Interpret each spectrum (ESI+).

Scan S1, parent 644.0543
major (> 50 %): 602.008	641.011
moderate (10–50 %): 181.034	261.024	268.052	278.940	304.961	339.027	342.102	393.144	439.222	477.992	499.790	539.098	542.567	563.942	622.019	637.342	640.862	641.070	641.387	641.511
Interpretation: Neutral losses: C3H6 to 602.008. Formula: undetermined. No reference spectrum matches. RT = 3.8 min

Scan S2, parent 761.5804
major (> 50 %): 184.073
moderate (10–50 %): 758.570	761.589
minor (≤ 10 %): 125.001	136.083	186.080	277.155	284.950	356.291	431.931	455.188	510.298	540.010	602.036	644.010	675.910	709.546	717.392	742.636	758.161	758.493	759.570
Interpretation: Tentative composition C41H82N2O8P+. RT = 5.1 min

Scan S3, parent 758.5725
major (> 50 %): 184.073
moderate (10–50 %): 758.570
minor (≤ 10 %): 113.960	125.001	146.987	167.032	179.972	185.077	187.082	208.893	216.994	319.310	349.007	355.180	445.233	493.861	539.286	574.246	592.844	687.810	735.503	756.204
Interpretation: Tentatively the lipid PC 34:2 (C42H80NO8P, [M+H]+). A better scan would help confirm this. (p = 0.62). RT = 5.2 min

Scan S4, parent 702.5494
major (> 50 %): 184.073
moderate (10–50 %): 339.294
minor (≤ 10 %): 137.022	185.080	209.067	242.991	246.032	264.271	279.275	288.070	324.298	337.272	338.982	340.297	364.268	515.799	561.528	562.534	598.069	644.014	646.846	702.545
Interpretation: Tentative composition C39H77NO7P+. RT = 5.5 min

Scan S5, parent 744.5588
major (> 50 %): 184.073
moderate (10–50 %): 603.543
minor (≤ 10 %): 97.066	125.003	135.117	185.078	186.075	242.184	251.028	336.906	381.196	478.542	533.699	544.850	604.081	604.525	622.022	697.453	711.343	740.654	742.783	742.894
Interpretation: Neutral losses: C2H8NO4P to 603.543. Peaks explained: 184.073 C5H15NO4P+, 135.117 C10H15+, 97.066 C6H9O+. Tentative composition C41H79NO8P+. Class: Glycerophospholipids. (p = 0.74). RT = 5.6 min

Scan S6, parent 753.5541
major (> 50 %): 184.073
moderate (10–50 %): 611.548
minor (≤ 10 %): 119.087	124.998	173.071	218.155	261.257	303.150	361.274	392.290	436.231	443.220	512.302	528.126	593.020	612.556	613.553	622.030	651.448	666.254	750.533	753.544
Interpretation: Main product ions: 651.448 C36H64N2O6P+, 443.220 C22H36O7P+, 261.257 C19H33+, 218.155 C14H20NO+, 184.073 C5H15NO4P+, 124.998 C4HN2O3+. Likely the lipid SM 37:5;O3 (C42H77N2O7P, [M+H]+). (p = 0.74). RT = 5.6 min

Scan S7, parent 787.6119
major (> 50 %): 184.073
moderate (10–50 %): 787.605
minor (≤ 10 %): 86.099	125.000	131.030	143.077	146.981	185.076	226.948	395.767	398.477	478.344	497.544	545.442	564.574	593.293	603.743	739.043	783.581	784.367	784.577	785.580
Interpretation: Tentative composition C44H85NO8P+. What was isolated is the M+1 isotope of that ion. (p = 0.74). RT = 5.7 min

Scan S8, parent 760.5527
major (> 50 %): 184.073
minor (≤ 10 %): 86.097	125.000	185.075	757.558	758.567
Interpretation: Main product ions: 184.073 C5H15NO4P+, 125.000 C2H6O4P+. Tentative composition C40H79N3O8P+. (p = 0.70). RT = 5.9 min.
Ranked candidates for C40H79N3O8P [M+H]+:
  CCCCCCCCCCCCCCCC(=O)OCC(COP(=O)(O)OCC[N+](C)(C)C)OC(=O)CCCCCCCCCCC1(CCCC)N=N1, p=0.13
  CCCCCCCCCCCCCC(=O)OCC(COP(=O)(O)OCC[N+](C)(C)C)OC(=O)CCCCC1(CCCCCCCCCCCC)N=N1, p=0.06
  CCCCCCCCCCCCCCCC(=O)OCC(COP(=O)(O)OCC[N+](C)(C)C)OC(=O)CCCCC1(CCCCCCCCCC)N=N1, p=0.05
  CCCCCCCCCCCCCC(=O)OCC(COP(=O)(O)OCC[N+](C)(C)C)OC(=O)CCCCCCCCCCCCC1(CCCC)N=N1, p=0.05
  none of these, p=0.71

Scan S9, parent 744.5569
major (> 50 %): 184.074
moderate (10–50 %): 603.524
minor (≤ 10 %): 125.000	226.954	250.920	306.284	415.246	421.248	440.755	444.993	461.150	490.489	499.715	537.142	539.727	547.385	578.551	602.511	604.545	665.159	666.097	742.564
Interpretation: Fragment formulas: 604.545 C35H75NO4P+, 184.074 C5H15NO4P+, 125.000 C2H6O4P+. Tentative composition C41H79NO8P+. Class: Glycerophospholipids. (p = 0.84). RT = 6.0 min

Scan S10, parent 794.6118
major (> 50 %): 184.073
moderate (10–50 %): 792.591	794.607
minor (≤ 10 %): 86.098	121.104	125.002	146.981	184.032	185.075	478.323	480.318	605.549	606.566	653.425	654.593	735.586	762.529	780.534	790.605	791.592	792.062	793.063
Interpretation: Fragment formulas: 605.549 C39H73O4+, 184.073 C5H15NO4P+. Tentative composition C46H85NO7P+. Class: Glycerophospholipids. (p = 0.63). RT = 6.5 min

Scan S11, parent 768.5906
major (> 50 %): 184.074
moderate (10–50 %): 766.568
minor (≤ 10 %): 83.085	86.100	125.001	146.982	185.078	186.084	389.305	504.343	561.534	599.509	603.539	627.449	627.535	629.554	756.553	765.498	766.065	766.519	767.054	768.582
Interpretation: Main product ions: 627.535 C41H71O4+, 184.074 C5H15NO4P+, 125.001 C2H6O4P+. Ion C44H83NO7P+, likely [M+H]+ of C44H82NO7P; structure open. Class: Glycerophospholipids. (p = 0.80). RT = 6.6 min

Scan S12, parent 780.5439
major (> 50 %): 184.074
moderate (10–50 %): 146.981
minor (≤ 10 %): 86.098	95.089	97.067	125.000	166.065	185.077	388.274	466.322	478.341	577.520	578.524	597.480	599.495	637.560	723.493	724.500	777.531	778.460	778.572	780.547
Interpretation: Tentative composition C42H80NNaO8P+. Class: Glycerophospholipids. (p = 0.62). RT = 6.6 min

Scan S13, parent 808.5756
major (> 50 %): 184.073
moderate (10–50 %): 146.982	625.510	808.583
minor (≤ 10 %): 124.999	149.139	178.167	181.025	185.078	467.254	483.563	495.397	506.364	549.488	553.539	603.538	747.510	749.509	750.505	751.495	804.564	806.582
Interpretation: Ion C42H83NO11P+, likely [M+H]+ of C42H82NO11P; structure open. A better scan would help confirm this. (p = 0.72). RT = 6.7 min.
Ranked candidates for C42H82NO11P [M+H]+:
  CCCCCCCCCCCCCCCC(=O)OCC(COP(=O)([O-])OCC[N+](C)(C)C)OC(=O)CCCCCCCC1OOC(CCCCCCCC)O1, p=0.28
  none of these, p=0.72

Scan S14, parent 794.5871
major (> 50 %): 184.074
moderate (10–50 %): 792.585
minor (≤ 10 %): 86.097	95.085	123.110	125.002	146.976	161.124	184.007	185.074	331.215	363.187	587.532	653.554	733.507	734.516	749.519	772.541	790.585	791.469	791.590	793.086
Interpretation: Fragment formulas: 184.074 C5H15NO4P+, 86.097 C5H12N+. Ion C42H85NO10P+, likely [M+H]+ of C42H84NO10P; structure open. Class: Glycerophospholipids. (p = 0.74). RT = 6.7 min

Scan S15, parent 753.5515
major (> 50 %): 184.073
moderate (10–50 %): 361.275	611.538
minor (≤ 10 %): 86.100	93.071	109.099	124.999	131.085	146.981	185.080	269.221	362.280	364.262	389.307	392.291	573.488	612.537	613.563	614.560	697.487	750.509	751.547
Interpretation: Peaks explained: 612.537 C40H70NO3+, 392.291 C20H43NO4P+, 184.073 C5H15NO4P+. Tentative composition C42H78N2O7P+. (p = 0.57). RT = 6.8 min

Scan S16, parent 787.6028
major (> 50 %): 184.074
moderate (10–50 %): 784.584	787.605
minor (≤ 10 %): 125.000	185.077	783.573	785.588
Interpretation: The ion is C44H85NO8P+. Class: Glycerophospholipids. What was isolated is the M+1 isotope of that ion. (p = 0.92). RT = 6.9 min

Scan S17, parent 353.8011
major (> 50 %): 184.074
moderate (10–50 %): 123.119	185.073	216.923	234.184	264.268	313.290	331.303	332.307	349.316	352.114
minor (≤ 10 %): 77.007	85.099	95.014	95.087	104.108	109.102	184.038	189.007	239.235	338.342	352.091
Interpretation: Formula: undetermined. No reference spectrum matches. RT = 7.2 min

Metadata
MS platform: impact
Sample: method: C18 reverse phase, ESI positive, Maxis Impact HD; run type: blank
Title: Malawi Legume Study
Repository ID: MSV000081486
